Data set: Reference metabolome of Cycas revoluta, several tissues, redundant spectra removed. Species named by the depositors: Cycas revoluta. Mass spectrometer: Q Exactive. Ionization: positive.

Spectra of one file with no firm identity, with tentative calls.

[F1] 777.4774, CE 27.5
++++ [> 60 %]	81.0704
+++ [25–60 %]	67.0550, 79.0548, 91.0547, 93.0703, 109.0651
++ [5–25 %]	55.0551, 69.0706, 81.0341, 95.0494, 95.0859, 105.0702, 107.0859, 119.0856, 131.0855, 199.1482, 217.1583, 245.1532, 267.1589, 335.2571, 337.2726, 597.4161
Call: Best ion formula, uncertain: C43H69O12+.

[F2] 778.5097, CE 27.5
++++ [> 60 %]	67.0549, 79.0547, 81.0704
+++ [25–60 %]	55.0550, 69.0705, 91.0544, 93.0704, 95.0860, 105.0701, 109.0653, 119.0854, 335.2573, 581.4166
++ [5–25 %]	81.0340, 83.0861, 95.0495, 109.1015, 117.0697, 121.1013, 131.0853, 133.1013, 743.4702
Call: Main product ions: 95.0860 C7H11+, 93.0704 C7H9+, 91.0544 C7H7+, 81.0704 C6H9+, 79.0547 C6H7+, 67.0549 C5H7+. Best ion formula, uncertain: C43H72NO11+.

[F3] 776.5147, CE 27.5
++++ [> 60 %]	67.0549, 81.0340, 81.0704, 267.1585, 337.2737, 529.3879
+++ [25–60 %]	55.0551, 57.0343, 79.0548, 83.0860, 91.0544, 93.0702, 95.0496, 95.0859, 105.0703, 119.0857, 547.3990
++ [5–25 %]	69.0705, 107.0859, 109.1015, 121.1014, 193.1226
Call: Low-mass fragments fit 95.0859 C7H11+, 95.0496 C6H7O+, 93.0702 C7H9+, 83.0860 C6H11+, 81.0704 C6H9+, 81.0340 C5H5O+, 79.0548 C6H7+, 67.0549 C5H7+.

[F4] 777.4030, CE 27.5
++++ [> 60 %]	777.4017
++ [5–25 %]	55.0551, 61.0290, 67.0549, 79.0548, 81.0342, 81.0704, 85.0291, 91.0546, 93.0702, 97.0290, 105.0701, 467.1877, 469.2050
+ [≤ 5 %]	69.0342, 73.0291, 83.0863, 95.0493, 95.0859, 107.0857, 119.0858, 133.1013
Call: Low-mass fragments fit 105.0701 C8H9+, 93.0702 C7H9+, 91.0546 C7H7+, 85.0291 C4H5O2+, 81.0704 C6H9+, 81.0342 C5H5O+, 79.0548 C6H7+, 67.0549 C5H7+. Commonly read as 91.0546 (benzyl or tropylium), though other structures fit.

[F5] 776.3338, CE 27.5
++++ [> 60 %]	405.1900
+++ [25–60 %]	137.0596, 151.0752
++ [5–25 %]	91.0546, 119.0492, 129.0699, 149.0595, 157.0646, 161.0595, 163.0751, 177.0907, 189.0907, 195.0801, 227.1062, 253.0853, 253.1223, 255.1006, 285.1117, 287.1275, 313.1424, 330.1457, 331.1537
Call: Low-mass fragments fit 129.0699 C10H9+, 91.0546 C7H7+.

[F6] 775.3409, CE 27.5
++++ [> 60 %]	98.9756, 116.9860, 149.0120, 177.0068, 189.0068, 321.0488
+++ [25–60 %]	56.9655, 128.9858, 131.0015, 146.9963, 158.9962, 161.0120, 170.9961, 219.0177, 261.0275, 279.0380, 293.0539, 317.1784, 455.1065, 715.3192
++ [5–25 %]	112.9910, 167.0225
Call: Mass differences fit C2H4O2 to 715.3192.

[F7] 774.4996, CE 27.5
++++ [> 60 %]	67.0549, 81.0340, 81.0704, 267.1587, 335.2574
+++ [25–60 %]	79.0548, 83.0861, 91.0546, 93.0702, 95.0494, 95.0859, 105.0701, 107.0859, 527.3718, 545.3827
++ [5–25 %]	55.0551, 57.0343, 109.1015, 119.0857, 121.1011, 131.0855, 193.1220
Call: Low-mass fragments fit 95.0859 C7H11+, 95.0494 C6H7O+, 93.0702 C7H9+, 91.0546 C7H7+, 81.0704 C6H9+, 81.0340 C5H5O+, 79.0548 C6H7+, 67.0549 C5H7+. Commonly read as 91.0546 (benzyl or tropylium), though other structures fit.

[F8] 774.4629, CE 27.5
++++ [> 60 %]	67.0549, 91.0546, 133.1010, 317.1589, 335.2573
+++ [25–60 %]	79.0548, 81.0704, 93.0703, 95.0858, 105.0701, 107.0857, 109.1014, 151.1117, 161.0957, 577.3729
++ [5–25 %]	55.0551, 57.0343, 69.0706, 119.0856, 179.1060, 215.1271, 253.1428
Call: Likely formula C39H64O14 ([M+NH4]+, ion C39H68NO14+).

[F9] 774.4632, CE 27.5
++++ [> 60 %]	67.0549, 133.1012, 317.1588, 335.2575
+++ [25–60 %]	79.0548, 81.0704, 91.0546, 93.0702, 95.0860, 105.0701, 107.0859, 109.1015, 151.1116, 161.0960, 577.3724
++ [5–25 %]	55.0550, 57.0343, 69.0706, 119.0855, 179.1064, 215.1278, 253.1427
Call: Likely formula C39H64O14 ([M+NH4]+, ion C39H68NO14+).

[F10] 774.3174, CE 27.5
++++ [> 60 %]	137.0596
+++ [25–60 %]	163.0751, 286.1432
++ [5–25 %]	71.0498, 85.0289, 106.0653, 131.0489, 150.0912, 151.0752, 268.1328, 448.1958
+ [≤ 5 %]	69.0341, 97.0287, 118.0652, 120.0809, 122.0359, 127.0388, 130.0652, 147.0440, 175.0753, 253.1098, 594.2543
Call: Best ion formula, uncertain: C35H52NO18+.

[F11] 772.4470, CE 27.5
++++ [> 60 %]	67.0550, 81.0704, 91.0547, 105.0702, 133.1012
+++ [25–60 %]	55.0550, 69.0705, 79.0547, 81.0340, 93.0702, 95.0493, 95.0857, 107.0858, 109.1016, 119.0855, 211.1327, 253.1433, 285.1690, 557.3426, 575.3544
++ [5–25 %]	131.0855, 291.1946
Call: Fragment formulas: 91.0547 C7H7+, 81.0704 C6H9+. Best ion formula, uncertain: C39H66NO14+.

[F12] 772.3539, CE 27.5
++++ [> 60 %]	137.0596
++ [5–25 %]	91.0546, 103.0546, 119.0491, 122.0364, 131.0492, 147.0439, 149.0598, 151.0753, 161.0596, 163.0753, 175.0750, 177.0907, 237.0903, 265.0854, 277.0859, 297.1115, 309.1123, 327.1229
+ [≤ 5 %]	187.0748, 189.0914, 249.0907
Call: Fragment formulas: 265.0854 C17H13O3+, 177.0907 C11H13O2+, 151.0753 C9H11O2+, 137.0596 C8H9O2+. [M+NH4]+ of C40H50O14; a weak lead is COc1cc(C(O)C(CO)Oc2ccc(CC(CO)C(CO)Cc3ccc(OC(CO)C(O)c4ccc(O)c(OC)c4)c(OC)c3)cc2OC)ccc1O or something close to it.
Chance of each structure for C40H50O14 [M+NH4]+: COc1cc(C(O)C(CO)Oc2ccc(CC(CO)C(CO)Cc3ccc(OC(CO)C(O)c4ccc(O)c(OC)c4)c(OC)c3)cc2OC)ccc1O 0.13 | not listed 0.87

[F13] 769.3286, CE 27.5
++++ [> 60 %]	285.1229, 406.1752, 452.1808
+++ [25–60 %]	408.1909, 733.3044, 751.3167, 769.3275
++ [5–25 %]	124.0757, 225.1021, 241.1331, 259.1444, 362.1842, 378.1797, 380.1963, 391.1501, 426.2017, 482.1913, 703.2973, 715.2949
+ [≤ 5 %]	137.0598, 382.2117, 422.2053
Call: Mass differences fit H2O to 751.3167. Low-mass fragments fit 124.0757 C7H10NO+.

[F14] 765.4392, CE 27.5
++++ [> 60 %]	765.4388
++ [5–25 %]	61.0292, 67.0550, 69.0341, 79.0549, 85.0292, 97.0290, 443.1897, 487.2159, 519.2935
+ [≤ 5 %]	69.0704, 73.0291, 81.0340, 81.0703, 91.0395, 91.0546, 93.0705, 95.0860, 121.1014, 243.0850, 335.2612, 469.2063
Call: Likely formula C39H66O13 ([M+Na]+, ion C39H66NaO13+).

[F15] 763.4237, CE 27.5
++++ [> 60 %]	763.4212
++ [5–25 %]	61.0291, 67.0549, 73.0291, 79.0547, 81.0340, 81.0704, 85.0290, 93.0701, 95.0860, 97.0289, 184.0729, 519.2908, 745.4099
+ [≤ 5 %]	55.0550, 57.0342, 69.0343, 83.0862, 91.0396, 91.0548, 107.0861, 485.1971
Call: Low-mass fragments fit 97.0289 C5H5O2+, 95.0860 C7H11+, 93.0701 C7H9+, 85.0290 C4H5O2+, 81.0704 C6H9+, 79.0547 C6H7+, 73.0291 C3H5O2+, 67.0549 C5H7+.
